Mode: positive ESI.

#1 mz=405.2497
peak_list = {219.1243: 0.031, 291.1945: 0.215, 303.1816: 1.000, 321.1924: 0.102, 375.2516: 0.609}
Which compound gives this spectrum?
Ranked ion formulas (unconfirmed): C21H33N4O4+ (100% of fragment height). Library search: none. Eluted at 16.2 min.

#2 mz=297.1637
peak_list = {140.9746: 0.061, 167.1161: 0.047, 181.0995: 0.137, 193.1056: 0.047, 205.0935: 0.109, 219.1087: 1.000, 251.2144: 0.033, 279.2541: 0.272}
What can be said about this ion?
The ion is C23H21+. A better scan would help confirm this. Some main peaks are unassigned, so the spectrum may be mixed. Eluted at 16.3 min.

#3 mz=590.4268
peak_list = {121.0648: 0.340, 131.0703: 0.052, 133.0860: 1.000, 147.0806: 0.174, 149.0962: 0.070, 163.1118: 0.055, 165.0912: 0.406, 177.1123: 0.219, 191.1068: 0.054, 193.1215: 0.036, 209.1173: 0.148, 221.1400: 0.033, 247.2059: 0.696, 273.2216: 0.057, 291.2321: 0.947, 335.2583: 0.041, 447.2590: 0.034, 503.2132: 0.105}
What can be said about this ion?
Tentatively CCCCCCCCCc1ccc(OCCOCCOCCOCCOCCOCCOCCOCCO)cc1 or a related isomer (C31H56O9, [M+NH4]+). Estimated probability 0.52. Eluted at 16.4 min.
Ranked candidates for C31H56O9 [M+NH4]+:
  CCCCCCCCCc1ccc(OCCOCCOCCOCCOCCOCCOCCOCCO)cc1 0.32
  CCCCCCC(C)(C)c1ccc(OCCOCCOCCOCCOCCOCCOCCOCCO)cc1 0.06
  CCC(C)CCC(CC)c1ccc(OCCOCCOCCOCCOCCOCCOCCOCCO)cc1 0.04
  CCCCC(CCCC)c1ccc(OCCOCCOCCOCCOCCOCCOCCOCCO)cc1 0.04
  CCCCCC(C)(CC)c1ccc(OCCOCCOCCOCCOCCOCCOCCOCCO)cc1 0.03
  something else 0.51
Annotated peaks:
  291.2321 = C19H31O2+
  273.2216 = C19H29O+
  247.2059 = C17H27O+
  209.1173 = C12H17O3+
  191.1068 = C12H15O2+
  165.0912 = C10H13O2+
  163.1118 = C11H15O+
  149.0962 = C10H13O+
  147.0806 = C10H11O+
  131.0703 = C6H11O3+
  121.0648 = C8H9O+

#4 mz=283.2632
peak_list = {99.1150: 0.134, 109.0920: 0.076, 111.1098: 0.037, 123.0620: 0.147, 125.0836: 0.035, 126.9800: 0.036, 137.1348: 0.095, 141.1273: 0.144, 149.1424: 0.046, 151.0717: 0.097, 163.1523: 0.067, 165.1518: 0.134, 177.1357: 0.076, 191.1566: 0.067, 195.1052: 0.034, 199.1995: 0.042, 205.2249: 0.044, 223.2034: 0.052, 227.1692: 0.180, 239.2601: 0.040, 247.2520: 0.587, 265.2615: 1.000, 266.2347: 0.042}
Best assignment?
The ion is C18H35O2+. A better scan would help confirm this. Some main peaks are unassigned, so the spectrum may be mixed. Eluted at 16.7 min.

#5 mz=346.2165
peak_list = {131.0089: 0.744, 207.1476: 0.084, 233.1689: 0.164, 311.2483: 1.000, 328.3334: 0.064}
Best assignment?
Ion formula probably C24H28NO+. A better scan would help confirm this. Some main peaks are unassigned, so the spectrum may be mixed. Eluted at 16.8 min.

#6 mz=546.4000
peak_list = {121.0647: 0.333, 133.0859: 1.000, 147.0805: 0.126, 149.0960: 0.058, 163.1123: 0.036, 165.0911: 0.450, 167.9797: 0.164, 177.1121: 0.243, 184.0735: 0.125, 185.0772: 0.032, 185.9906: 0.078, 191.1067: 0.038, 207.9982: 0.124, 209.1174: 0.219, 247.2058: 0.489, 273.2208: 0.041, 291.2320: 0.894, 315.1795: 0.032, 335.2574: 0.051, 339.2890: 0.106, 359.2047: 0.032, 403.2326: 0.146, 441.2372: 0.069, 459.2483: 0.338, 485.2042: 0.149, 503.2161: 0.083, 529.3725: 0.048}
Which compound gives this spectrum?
Tentatively CCCCCCCCCc1ccc(OCCOCCOCCOCCOCCOCCOCCO)cc1 or a related isomer (C29H52O8, [M+NH4]+). Estimated probability 0.51. Eluted at 16.8 min.
Ranked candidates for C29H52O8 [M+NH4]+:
  CCCCCCCCCc1ccc(OCCOCCOCCOCCOCCOCCOCCO)cc1 0.21
  CCCCCCC(C)(C)c1ccc(OCCOCCOCCOCCOCCOCCOCCO)cc1 0.17
  something else 0.62
Annotated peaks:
  529.3725 = C29H53O8+ (loss of NH3)
  403.2326 = C20H35O8+
  339.2890 = C21H39O3+
  291.2320 = C19H31O2+
  273.2208 = C19H29O+
  247.2058 = C17H27O+
  209.1174 = C12H17O3+
  184.0735 = C9H12O4+•
  165.0911 = C10H13O2+
  149.0960 = C10H13O+
  147.0805 = C10H11O+
  121.0647 = C8H9O+

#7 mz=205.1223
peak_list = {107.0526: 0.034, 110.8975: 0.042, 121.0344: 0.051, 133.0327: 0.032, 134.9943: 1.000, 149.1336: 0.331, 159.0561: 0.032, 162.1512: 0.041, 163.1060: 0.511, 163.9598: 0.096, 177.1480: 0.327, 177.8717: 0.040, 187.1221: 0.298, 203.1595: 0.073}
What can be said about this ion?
The ion is C13H17O2+. A better scan would help confirm this. Some main peaks are unassigned, so the spectrum may be mixed. Eluted at 16.9 min.

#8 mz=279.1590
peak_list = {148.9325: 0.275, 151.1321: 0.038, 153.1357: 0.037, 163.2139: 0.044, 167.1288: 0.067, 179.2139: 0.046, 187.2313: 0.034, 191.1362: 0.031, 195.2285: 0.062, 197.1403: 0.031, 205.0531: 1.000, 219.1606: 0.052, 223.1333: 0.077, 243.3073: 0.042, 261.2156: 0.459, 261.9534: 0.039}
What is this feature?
The ion is C16H23O4+. A better scan would help confirm this. Some main peaks are unassigned, so the spectrum may be mixed. Eluted at 16.9 min.

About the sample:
Organism: Homo sapiens
Acquired on: LTQ Orbitrap Velos
Preparation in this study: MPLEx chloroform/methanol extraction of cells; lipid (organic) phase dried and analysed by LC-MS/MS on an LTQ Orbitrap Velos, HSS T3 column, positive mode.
Sample: time: 48 h; material: primary lung fibroblasts; treatment: mock infection (no virus); method: lipidomics LC-MS/MS, positive mode, HSS T3, LTQ Orbitrap Velos
Dataset: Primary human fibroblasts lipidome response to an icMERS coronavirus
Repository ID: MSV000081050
